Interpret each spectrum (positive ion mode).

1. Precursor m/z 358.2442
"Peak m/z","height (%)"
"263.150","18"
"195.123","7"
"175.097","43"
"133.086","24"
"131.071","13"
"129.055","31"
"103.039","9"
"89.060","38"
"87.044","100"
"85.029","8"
Small ions: 131.071 C6H11O3+, 129.055 C6H9O3+, 103.039 C4H7O3+, 89.060 C4H9O2+, 87.044 C4H7O2+, 85.029 C4H5O2+. No formula scored well. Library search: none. Retention time: 3.0 min.

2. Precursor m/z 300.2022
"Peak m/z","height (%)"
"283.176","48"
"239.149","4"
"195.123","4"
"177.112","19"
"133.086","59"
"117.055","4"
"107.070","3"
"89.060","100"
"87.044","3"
[M+NH4]+ of C12H26O7, probably Hexaethylene glycol, OCCOCCOCCOCCOCCOCCO. Likely class: Organooxygen compounds. Retention time: 3.0 min.
Structure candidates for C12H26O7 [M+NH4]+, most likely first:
- Hexaethylene glycol, OCCOCCOCCOCCOCCOCCO: 0.77
- other: 0.23
Peak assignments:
- m/z 283.176 C12H27O7+ loss of NH3
- m/z 89.060 C4H9O2+ (piece *CCOCCO)

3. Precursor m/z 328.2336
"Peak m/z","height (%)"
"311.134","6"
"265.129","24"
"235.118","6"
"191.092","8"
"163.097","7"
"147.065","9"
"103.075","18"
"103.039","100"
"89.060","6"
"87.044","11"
Likely formula C14H30O7 ([M+NH4]+, ion C14H34NO7+). Likely class: Organooxygen compounds. This scan alone may not settle the call. Retention time: 3.1 min.
Peak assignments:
- m/z 163.097 C7H15O4+ loss of C7H19NO3
- m/z 147.065 C6H11O4+ loss of C8H23NO3
- m/z 103.075 C5H11O2+
- m/z 103.039 C4H7O3+
- m/z 89.060 C4H9O2+
- m/z 87.044 C4H7O2+

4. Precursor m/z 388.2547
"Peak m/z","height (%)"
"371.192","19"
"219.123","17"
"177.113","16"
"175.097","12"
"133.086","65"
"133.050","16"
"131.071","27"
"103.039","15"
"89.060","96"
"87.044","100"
Tentatively COC(COCCOCCOCCOCCOCCOCCO)OC or a related isomer (C16H34O9, [M+NH4]+). Likely class: Organooxygen compounds. Retention time: 3.1 min.
Structure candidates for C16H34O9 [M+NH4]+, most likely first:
- Octaethylene glycol, OCCOCCOCCOCCOCCOCCOCCOCCO: 0.30
- COC(COCCOCCOCCOCCOCCOCCO)OC: 0.15
- other: 0.55
Peak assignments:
- m/z 177.113 C8H17O4+
- m/z 175.097 C8H15O4+
- m/z 133.050 C5H9O4+
- m/z 131.071 C6H11O3+
- m/z 103.039 C4H7O3+
- m/z 89.060 C4H9O2+
- m/z 87.044 C4H7O2+

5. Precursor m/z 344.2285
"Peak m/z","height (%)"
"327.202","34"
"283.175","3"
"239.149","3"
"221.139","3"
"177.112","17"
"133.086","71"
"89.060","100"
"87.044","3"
[M+NH4]+ of C14H30O8; best candidate, uncertain: heptaethylene glycol, OCCOCCOCCOCCOCCOCCOCCO. Retention time: 3.2 min.
Structure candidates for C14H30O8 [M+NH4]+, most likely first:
- heptaethylene glycol, OCCOCCOCCOCCOCCOCCOCCO: 0.56
- other: 0.44
Peak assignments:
- m/z 327.202 C14H31O8+ loss of NH3
- m/z 177.112 C8H17O4+ loss of C6H17NO4
- m/z 89.060 C4H9O2+

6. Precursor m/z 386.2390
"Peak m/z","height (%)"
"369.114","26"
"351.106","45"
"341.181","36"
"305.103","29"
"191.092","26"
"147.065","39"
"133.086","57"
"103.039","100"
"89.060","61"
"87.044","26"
Likely formula C16H32O9 ([M+NH4]+, ion C16H36NO9+). This scan alone may not settle the call. Retention time: 3.2 min.
Peak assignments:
- m/z 341.181 C14H29O9+ loss of C2H7N
- m/z 191.092 C8H15O5+ loss of C8H21NO4
- m/z 147.065 C6H11O4+
- m/z 103.039 C4H7O3+
- m/z 89.060 C4H9O2+
- m/z 87.044 C4H7O2+

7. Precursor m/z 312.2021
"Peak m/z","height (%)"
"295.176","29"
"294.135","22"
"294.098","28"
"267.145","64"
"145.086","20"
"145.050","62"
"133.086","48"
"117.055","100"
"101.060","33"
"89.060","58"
Tentatively CCOC(=O)CCOCCOCCOCCOCCO or a related isomer (C13H26O7, [M+NH4]+). Retention time: 3.3 min.
Structure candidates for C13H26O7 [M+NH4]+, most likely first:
- CCOC(=O)CCOCCOCCOCCOCCO: 0.37
- other: 0.63
Peak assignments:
- m/z 295.176 C13H27O7+ loss of NH3
- m/z 267.145 C11H23O7+ loss of C2H7N
- m/z 145.086 C7H13O3+ loss of C6H17NO4
- m/z 145.050 C6H9O4+ loss of C7H21NO3
- m/z 117.055 C5H9O3+ loss of C8H21NO4
- m/z 101.060 C5H9O2+
- m/z 89.060 C4H9O2+

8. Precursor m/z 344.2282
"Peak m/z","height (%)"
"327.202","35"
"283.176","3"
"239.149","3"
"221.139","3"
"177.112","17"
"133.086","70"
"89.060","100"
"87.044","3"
[M+NH4]+ of C14H30O8; best candidate, uncertain: heptaethylene glycol, OCCOCCOCCOCCOCCOCCOCCO. Likely class: Organooxygen compounds. Retention time: 3.3 min.
Structure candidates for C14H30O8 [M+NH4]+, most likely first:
- heptaethylene glycol, OCCOCCOCCOCCOCCOCCOCCO: 0.56
- other: 0.44
Peak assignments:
- m/z 327.202 C14H31O8+ loss of NH3
- m/z 177.112 C8H17O4+ loss of C6H17NO4
- m/z 89.060 C4H9O2+

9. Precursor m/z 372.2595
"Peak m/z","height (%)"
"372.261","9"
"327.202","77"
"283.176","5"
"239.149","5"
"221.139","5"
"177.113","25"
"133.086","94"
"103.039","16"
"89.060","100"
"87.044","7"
Likely formula C16H34O8 ([M+NH4]+, ion C16H38NO8+). Likely class: Organooxygen compounds. Retention time: 3.3 min.
Structure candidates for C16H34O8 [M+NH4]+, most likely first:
- CCOCCOCCOCCOCCOCCOCCOCCO: 0.30
- CCC(O)COCCOCCOCCOCCOCCOCCO: 0.05
- other: 0.65
Peak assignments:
- m/z 372.261 precursor
- m/z 327.202 C14H31O8+ loss of C2H7N
- m/z 283.176 C12H27O7+ loss of C4H11NO
- m/z 239.149 C10H23O6+ loss of C6H15NO2
- m/z 177.113 C8H17O4+ loss of C8H21NO4
- m/z 103.039 C4H7O3+
- m/z 89.060 C4H9O2+
- m/z 87.044 C4H7O2+

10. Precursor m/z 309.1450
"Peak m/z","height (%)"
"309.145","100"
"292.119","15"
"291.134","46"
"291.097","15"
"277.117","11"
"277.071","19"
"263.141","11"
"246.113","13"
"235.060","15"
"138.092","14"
Likely formula C15H20N2O5 ([M+H]+, ion C15H21N2O5+). Retention time: 3.3 min.
Peak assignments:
- m/z 309.145 precursor
- m/z 292.119 C15H18NO5+ loss of NH3
- m/z 291.134 C15H19N2O4+ loss of H2O
- m/z 246.113 C14H16NO3+ loss of CH5NO2
- m/z 235.060 C12H11O5+ loss of C3H10N2
- m/z 138.092 C8H12NO+ loss of C7H9NO4

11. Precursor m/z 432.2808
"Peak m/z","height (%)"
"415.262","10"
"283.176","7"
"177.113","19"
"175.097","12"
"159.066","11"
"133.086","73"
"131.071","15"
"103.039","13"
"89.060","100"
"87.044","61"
[M+NH4]+ of C18H38O10; best candidate, uncertain: Nonaethylene glycol, OCCOCCOCCOCCOCCOCCOCCOCCOCCO. Likely class: Organooxygen compounds. Retention time: 3.4 min.
Structure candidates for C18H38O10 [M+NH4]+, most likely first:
- Nonaethylene glycol, OCCOCCOCCOCCOCCOCCOCCOCCOCCO: 0.69
- other: 0.31
Peak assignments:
- m/z 283.176 C12H27O7+ loss of C6H15NO3
- m/z 177.113 C8H17O4+
- m/z 175.097 C8H15O4+
- m/z 159.066 C7H11O4+
- m/z 131.071 C6H11O3+
- m/z 103.039 C4H7O3+
- m/z 89.060 C4H9O2+
- m/z 87.044 C4H7O2+

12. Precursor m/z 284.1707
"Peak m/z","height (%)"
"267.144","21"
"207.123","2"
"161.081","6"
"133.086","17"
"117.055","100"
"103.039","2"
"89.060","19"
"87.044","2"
[M+NH4]+ of C11H22O7; best candidate, uncertain: COC(=O)COCCOCCOCCOCCO. Retention time: 3.4 min.
Structure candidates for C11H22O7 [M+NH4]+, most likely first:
- COC(=O)COCCOCCOCCOCCO: 0.69
- other: 0.31
Peak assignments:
- m/z 267.144 C11H23O7+ loss of NH3
- m/z 117.055 C5H9O3+ loss of C6H17NO4
- m/z 89.060 C4H9O2+ loss of C7H17NO5

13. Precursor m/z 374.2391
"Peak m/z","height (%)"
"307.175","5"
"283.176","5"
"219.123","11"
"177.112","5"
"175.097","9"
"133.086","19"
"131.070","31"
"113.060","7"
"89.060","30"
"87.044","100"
Tentative composition C15H36NO9+. Retention time: 3.4 min.
Structure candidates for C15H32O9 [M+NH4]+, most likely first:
- COC(O)COCCOCCOCCOCCOCCOCCO: 0.41
- other: 0.59
Peak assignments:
- m/z 307.175 C14H27O7+ loss of CH9NO2
- m/z 283.176 C12H27O7+ loss of C3H9NO2
- m/z 177.112 C8H17O4+ loss of C7H19NO5
- m/z 175.097 C8H15O4+ loss of C7H21NO5
- m/z 131.070 C6H11O3+
- m/z 113.060 C6H9O2+
- m/z 89.060 C4H9O2+
- m/z 87.044 C4H7O2+

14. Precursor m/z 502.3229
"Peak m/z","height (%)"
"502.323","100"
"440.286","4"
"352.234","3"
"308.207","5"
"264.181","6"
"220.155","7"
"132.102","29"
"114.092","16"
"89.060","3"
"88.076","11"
Tentative composition C22H48NO11+. Retention time: 3.4 min.
Peak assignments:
- m/z 502.323 precursor
- m/z 440.286 C20H42NO9+ loss of C2H6O2
- m/z 352.234 C16H34NO7+ loss of C6H14O4
- m/z 308.207 C14H30NO6+ loss of C8H18O5
- m/z 264.181 C12H26NO5+
- m/z 220.155 C10H22NO4+
- m/z 132.102 C6H14NO2+
- m/z 114.092 C6H12NO+
- m/z 89.060 C4H9O2+
- m/z 88.076 C4H10NO+

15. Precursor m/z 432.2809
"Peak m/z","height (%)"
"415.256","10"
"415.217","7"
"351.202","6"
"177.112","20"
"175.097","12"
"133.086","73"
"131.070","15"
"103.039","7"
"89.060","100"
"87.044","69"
[M+NH4]+ of C18H38O10; best candidate, uncertain: Nonaethylene glycol, OCCOCCOCCOCCOCCOCCOCCOCCOCCO. Likely class: Organooxygen compounds. Retention time: 3.5 min.
Structure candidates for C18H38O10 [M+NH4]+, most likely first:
- Nonaethylene glycol, OCCOCCOCCOCCOCCOCCOCCOCCOCCO: 0.69
- other: 0.31
Peak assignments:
- m/z 351.202 C16H31O8+ loss of C2H11NO2
- m/z 177.112 C8H17O4+
- m/z 175.097 C8H15O4+
- m/z 131.070 C6H11O3+
- m/z 103.039 C4H7O3+
- m/z 89.060 C4H9O2+
- m/z 87.044 C4H7O2+

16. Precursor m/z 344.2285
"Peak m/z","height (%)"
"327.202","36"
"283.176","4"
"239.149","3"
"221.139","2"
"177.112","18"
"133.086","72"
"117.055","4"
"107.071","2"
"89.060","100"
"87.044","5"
[M+NH4]+ of C14H30O8; best candidate, uncertain: heptaethylene glycol, OCCOCCOCCOCCOCCOCCOCCO. Likely class: Organooxygen compounds. Retention time: 3.5 min.
Structure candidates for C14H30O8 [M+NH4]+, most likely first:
- heptaethylene glycol, OCCOCCOCCOCCOCCOCCOCCO: 0.56
- other: 0.44
Peak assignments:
- m/z 327.202 C14H31O8+ loss of NH3
- m/z 177.112 C8H17O4+ loss of C6H17NO4
- m/z 89.060 C4H9O2+
- m/z 87.044 C4H7O2+

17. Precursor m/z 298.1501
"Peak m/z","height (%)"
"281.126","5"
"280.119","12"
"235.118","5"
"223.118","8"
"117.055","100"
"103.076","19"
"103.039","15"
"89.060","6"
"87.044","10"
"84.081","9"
[M+NH4]+ of C11H20O8; best candidate, uncertain: COC(=O)COCCOCCOCCOCC(=O)O. Likely class: Carboxylic acids and derivatives. Retention time: 3.5 min.
Structure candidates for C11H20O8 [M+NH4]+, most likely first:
- COC(=O)COCCOCCOCCOCC(=O)O: 0.54
- other: 0.46
Peak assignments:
- m/z 235.118 C10H19O6+ loss of CH5NO2
- m/z 223.118 C9H19O6+ loss of C2H5NO2
- m/z 117.055 C5H9O3+ loss of C6H15NO5
- m/z 103.076 C5H11O2+ loss of C6H13NO6
- m/z 103.039 C4H7O3+ loss of C7H17NO5
- m/z 89.060 C4H9O2+
- m/z 87.044 C4H7O2+

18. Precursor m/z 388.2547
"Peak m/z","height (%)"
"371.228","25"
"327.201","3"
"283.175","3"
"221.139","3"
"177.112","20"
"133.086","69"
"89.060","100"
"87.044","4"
[M+NH4]+ of C16H34O9; best candidate, uncertain: Octaethylene glycol, OCCOCCOCCOCCOCCOCCOCCOCCO. Retention time: 3.5 min.
Structure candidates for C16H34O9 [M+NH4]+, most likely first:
- Octaethylene glycol, OCCOCCOCCOCCOCCOCCOCCOCCO: 0.60
- other: 0.40
Peak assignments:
- m/z 371.228 C16H35O9+ loss of NH3
- m/z 177.112 C8H17O4+
- m/z 89.060 C4H9O2+

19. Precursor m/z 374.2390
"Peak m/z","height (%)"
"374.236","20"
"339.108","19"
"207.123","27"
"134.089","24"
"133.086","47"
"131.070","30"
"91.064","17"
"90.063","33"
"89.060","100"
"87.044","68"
Small ions: 131.070 C6H11O3+, 89.060 C4H9O2+, 87.044 C4H7O2+. No formula scored well. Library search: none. Retention time: 3.5 min.

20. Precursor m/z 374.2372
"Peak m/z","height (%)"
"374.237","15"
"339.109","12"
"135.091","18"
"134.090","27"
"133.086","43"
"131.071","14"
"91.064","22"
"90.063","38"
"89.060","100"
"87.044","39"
Small ions: 131.071 C6H11O3+, 89.060 C4H9O2+, 87.044 C4H7O2+. Formula candidates: C19H36NO4S+, score 0.10. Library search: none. Retention time: 3.5 min.

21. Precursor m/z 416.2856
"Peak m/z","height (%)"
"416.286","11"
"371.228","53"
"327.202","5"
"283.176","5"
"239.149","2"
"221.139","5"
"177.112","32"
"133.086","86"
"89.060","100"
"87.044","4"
Likely formula C18H38O9 ([M+NH4]+, ion C18H42NO9+). Likely class: Organooxygen compounds. Retention time: 3.6 min.
Structure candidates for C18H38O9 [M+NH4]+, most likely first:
- 3,6,9,12,15,18,21,24-octaoxahexacosan-1-ol, CCOCCOCCOCCOCCOCCOCCOCCOCCO: 0.41
- other: 0.59
Peak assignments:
- m/z 416.286 precursor
- m/z 371.228 C16H35O9+ loss of C2H7N
- m/z 327.202 C14H31O8+ loss of C4H11NO
- m/z 283.176 C12H27O7+ loss of C6H15NO2
- m/z 221.139 C10H21O5+ loss of C8H21NO4
- m/z 177.112 C8H17O4+
- m/z 89.060 C4H9O2+

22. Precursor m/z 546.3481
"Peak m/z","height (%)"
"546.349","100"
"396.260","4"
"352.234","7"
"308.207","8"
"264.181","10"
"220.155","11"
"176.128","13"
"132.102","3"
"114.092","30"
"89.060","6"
Likely formula C24H51NO12 ([M+H]+, ion C24H52NO12+). Retention time: 3.6 min.
Structure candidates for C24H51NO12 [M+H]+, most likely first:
- OCCOCCOCCOCCOCCOCCNCCOCCOCCOCCOCCOCCO: 0.10
- OCCOCCOCCOCCNCCOCCOCCOCCOCCOCCOCCOCCO: 0.08
- OCCOCCOCCOCCOCCNCCOCCOCCOCCOCCOCCOCCO: 0.05
- other: 0.77
Peak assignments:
- m/z 546.349 precursor
- m/z 396.260 C18H38NO8+ loss of C6H14O4
- m/z 352.234 C16H34NO7+ loss of C8H18O5
- m/z 308.207 C14H30NO6+
- m/z 264.181 C12H26NO5+
- m/z 220.155 C10H22NO4+
- m/z 176.128 C8H18NO3+
- m/z 132.102 C6H14NO2+
- m/z 114.092 C6H12NO+
- m/z 89.060 C4H9O2+

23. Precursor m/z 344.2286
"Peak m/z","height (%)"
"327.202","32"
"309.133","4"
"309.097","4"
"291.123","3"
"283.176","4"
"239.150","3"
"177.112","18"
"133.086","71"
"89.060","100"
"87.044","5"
[M+NH4]+ of C14H30O8; probably heptaethylene glycol, OCCOCCOCCOCCOCCOCCOCCO or a near isomer. Retention time: 3.6 min.
Structure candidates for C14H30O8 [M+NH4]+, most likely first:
- heptaethylene glycol, OCCOCCOCCOCCOCCOCCOCCO: 0.13
- other: 0.87
Peak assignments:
- m/z 327.202 C14H31O8+ loss of NH3
- m/z 283.176 C12H27O7+ loss of C2H7NO
- m/z 177.112 C8H17O4+ loss of C6H17NO4
- m/z 89.060 C4H9O2+
- m/z 87.044 C4H7O2+

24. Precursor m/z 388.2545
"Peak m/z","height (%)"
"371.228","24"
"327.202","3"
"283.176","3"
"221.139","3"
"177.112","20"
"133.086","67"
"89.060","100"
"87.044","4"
[M+NH4]+ of C16H34O9; best candidate, uncertain: Octaethylene glycol, OCCOCCOCCOCCOCCOCCOCCOCCO. Likely class: Organooxygen compounds. Retention time: 3.6 min.
Structure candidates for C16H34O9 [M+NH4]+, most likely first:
- Octaethylene glycol, OCCOCCOCCOCCOCCOCCOCCOCCO: 0.60
- other: 0.40
Peak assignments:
- m/z 371.228 C16H35O9+ loss of NH3
- m/z 177.112 C8H17O4+
- m/z 89.060 C4H9O2+

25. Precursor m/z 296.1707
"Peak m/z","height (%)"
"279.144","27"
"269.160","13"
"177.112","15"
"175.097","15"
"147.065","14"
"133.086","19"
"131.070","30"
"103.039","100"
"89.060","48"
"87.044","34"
[M+NH4]+ of C12H22O7; best candidate, uncertain: 1,4,7,10,13,16-hexaoxacyclooctadecan-2-one, O=C1COCCOCCOCCOCCOCCO1. Retention time: 3.7 min.
Structure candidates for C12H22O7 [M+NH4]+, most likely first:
- 1,4,7,10,13,16-hexaoxacyclooctadecan-2-one, O=C1COCCOCCOCCOCCOCCO1: 0.66
- other: 0.34
Peak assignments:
- m/z 279.144 C12H23O7+ loss of NH3
- m/z 269.160 C11H25O7+ loss of HCN
- m/z 177.112 C8H17O4+ loss of C4H9NO3
- m/z 175.097 C8H15O4+ loss of C4H11NO3
- m/z 147.065 C6H11O4+ loss of C6H15NO3
- m/z 131.070 C6H11O3+ loss of C6H15NO4
- m/z 103.039 C4H7O3+ loss of C8H19NO4
- m/z 89.060 C4H9O2+
- m/z 87.044 C4H7O2+

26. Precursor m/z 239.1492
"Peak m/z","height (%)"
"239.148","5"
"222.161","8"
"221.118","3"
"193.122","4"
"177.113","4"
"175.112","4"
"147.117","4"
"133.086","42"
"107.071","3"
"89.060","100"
[M+H]+ of C10H22O6; best candidate, uncertain: pentaethylene glycol, OCCOCCOCCOCCOCCO. Likely class: Organooxygen compounds. Retention time: 3.7 min.
Structure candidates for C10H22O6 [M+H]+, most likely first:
- pentaethylene glycol, OCCOCCOCCOCCOCCO: 0.66
- other: 0.34
Peak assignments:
- m/z 239.148 precursor
- m/z 89.060 C4H9O2+ loss of C6H14O4

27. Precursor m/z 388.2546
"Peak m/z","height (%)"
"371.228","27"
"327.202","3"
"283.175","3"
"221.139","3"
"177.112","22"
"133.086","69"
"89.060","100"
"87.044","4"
[M+NH4]+ of C16H34O9; best candidate, uncertain: Octaethylene glycol, OCCOCCOCCOCCOCCOCCOCCOCCO. Likely class: Organooxygen compounds. Retention time: 3.7 min.
Structure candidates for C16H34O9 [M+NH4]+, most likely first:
- Octaethylene glycol, OCCOCCOCCOCCOCCOCCOCCOCCO: 0.59
- other: 0.41
Peak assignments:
- m/z 371.228 C16H35O9+ loss of NH3
- m/z 177.112 C8H17O4+
- m/z 89.060 C4H9O2+
- m/z 87.044 C4H7O2+

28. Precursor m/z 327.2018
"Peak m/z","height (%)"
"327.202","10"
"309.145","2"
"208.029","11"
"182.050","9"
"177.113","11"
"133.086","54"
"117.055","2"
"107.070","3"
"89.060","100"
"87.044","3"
Tentatively heptaethylene glycol, OCCOCCOCCOCCOCCOCCOCCO or a related isomer (C14H30O8, [M+H]+). Retention time: 3.7 min.
Structure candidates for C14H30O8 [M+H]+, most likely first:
- heptaethylene glycol, OCCOCCOCCOCCOCCOCCOCCO: 0.14
- other: 0.86
Peak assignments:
- m/z 327.202 precursor
- m/z 177.113 C8H17O4+ loss of C6H14O4
- m/z 89.060 C4H9O2+

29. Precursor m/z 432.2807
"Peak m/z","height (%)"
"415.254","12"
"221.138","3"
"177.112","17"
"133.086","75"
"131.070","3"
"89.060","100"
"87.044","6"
[M+NH4]+ of C18H38O10, probably Nonaethylene glycol, OCCOCCOCCOCCOCCOCCOCCOCCOCCO. Likely class: Organooxygen compounds. Retention time: 3.8 min.
Structure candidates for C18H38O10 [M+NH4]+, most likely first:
- Nonaethylene glycol, OCCOCCOCCOCCOCCOCCOCCOCCOCCO: 0.72
- other: 0.28
Peak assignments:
- m/z 415.254 C18H39O10+ loss of NH3
- m/z 177.112 C8H17O4+ (piece *CCOCCOCCOCCO)
- m/z 89.060 C4H9O2+ (piece *CCOCCO)
- m/z 87.044 C4H7O2+

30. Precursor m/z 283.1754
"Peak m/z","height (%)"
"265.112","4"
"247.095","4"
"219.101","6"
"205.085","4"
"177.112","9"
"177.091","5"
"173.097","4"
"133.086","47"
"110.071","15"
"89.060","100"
[M+H]+ of C12H26O7; best candidate, uncertain: Hexaethylene glycol, OCCOCCOCCOCCOCCOCCO. Likely class: Organooxygen compounds. Retention time: 3.8 min.
Structure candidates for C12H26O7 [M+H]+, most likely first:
- Hexaethylene glycol, OCCOCCOCCOCCOCCOCCO: 0.67
- other: 0.33
Peak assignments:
- m/z 177.112 C8H17O4+ loss of C4H10O3
- m/z 89.060 C4H9O2+ loss of C8H18O5

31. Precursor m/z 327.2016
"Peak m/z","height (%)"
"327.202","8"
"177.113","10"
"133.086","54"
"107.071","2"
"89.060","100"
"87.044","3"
[M+H]+ of C14H30O8; probably heptaethylene glycol, OCCOCCOCCOCCOCCOCCOCCO or a near isomer. Retention time: 3.8 min.
Structure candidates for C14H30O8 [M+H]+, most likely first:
- heptaethylene glycol, OCCOCCOCCOCCOCCOCCOCCO: 0.14
- other: 0.86
Peak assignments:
- m/z 327.202 precursor
- m/z 177.113 C8H17O4+ loss of C6H14O4
- m/z 89.060 C4H9O2+

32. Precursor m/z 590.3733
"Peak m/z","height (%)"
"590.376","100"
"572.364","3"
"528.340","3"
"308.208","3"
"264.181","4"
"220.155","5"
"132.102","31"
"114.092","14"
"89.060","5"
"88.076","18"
Tentative composition C26H56NO13+. This spectrum alone may not be enough to confirm it. Retention time: 3.9 min.
Peak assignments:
- m/z 590.376 precursor
- m/z 572.364 C26H54NO12+ loss of H2O
- m/z 308.208 C14H30NO6+
- m/z 264.181 C12H26NO5+
- m/z 220.155 C10H22NO4+
- m/z 89.060 C4H9O2+

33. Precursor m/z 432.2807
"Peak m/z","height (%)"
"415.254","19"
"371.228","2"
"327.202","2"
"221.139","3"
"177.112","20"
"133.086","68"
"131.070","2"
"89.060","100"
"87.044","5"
[M+NH4]+ of C18H38O10, probably Nonaethylene glycol, OCCOCCOCCOCCOCCOCCOCCOCCOCCO. Retention time: 3.9 min.
Structure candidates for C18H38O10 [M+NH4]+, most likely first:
- Nonaethylene glycol, OCCOCCOCCOCCOCCOCCOCCOCCOCCO: 0.72
- other: 0.28
Peak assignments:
- m/z 415.254 C18H39O10+ loss of NH3
- m/z 177.112 C8H17O4+ (piece *CCOCCOCCOCCO)
- m/z 89.060 C4H9O2+ (piece *CCOCCO)
- m/z 87.044 C4H7O2+

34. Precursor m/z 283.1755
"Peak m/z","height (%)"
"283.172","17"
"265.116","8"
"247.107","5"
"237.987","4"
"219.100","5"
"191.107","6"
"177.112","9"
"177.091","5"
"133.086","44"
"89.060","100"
[M+H]+ of C12H26O7; best candidate, uncertain: Hexaethylene glycol, OCCOCCOCCOCCOCCOCCO. Likely class: Organooxygen compounds. Retention time: 3.9 min.
Structure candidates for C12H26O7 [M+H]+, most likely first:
- Hexaethylene glycol, OCCOCCOCCOCCOCCOCCO: 0.68
- other: 0.32
Peak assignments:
- m/z 177.112 C8H17O4+ loss of C4H10O3
- m/z 89.060 C4H9O2+ loss of C8H18O5

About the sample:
Source given for the study: environmental samples
Mass spectrometer: Q Exactive
Material: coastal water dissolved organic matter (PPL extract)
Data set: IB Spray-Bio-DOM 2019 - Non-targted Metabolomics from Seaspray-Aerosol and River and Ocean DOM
